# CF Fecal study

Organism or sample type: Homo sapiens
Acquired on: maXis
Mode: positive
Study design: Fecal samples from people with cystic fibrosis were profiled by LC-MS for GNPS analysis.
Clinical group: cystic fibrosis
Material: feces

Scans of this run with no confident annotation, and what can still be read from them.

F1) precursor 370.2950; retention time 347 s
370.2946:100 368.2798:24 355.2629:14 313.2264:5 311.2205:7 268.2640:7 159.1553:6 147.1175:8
Tentative composition C21H40NO4+. A better scan would help confirm this.

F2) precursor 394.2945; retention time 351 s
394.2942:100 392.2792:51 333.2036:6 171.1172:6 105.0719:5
Tentative composition C23H40NO4+. A better scan would help confirm this.

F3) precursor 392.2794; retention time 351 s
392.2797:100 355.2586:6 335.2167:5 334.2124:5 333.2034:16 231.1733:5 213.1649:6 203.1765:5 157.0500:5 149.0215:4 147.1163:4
Tentative composition C23H38NO4+. A better scan would help confirm this.

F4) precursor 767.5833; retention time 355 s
376.2946:7 375.2891:21[C24H39O3+] 359.2837:7 358.2815:22 357.2783:100[C24H37O2+] 261.1790:5 247.1673:6 204.1886:6 181.1263:6 135.1150:5
Tentative composition C48H79O7+. Another ion of the same compound would help confirm this. Confidence 0.68.

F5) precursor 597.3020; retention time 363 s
580.3022:8 579.2906:19[C27H48O11P+ (H2O lost)] 561.2828:13[C27H46O10P+ (2 H2O lost)] 339.2768:10 338.2754:19 337.2729:100[C21H37O3+] 317.0619:8[C9H18O10P+] 263.2350:10[C18H31O+] 245.2200:7 155.0112:16[C3H8O5P+] 133.0984:8 123.1166:9[C9H15+] 107.0840:8 98.9844:9[H4O4P+]
Tentatively the lipid LPI 18:2 (C27H49O12P, [M+H]+). Confidence 0.64.

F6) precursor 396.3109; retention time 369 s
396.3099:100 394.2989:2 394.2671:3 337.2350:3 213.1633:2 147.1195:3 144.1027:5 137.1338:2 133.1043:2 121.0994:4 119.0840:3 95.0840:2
Tentative composition C23H42NO4+.

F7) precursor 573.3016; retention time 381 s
556.2964:4 555.2941:11[C25H48O11P+ (H2O lost)] 537.2839:8[C25H46O10P+ (2 H2O lost)] 393.2405:9[C19H38O6P+ (C6H12O6 lost)] 335.0717:3 315.2785:5 314.2769:21 313.2741:100[C19H37O3+] 239.2375:3 155.0110:13[C3H8O5P+] 98.9832:3
Probably LPI 16:0, C25H49O12P, as [M+H]+. Confidence 0.87.

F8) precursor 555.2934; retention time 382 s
555.2920:19[C25H48O11P+ precursor] 537.2802:42[C25H46O10P+ (H2O lost)] 401.2871:21[C22H41O6+ (C3H7O5P lost)] 394.2373:10 393.2404:31[C19H38O6P+ (C6H10O5 lost)] 318.0620:8 317.0639:21[C9H18O10P+] 314.2779:46 313.2749:100[C19H37O3+] 299.1325:6 239.2395:9 156.0140:8 155.0108:88[C3H8O5P+] 98.9835:22[H4O4P+]
Tentatively the lipid LPI 16:0 (C25H49O12P, [M+H-H2O]+). Confidence 0.52.
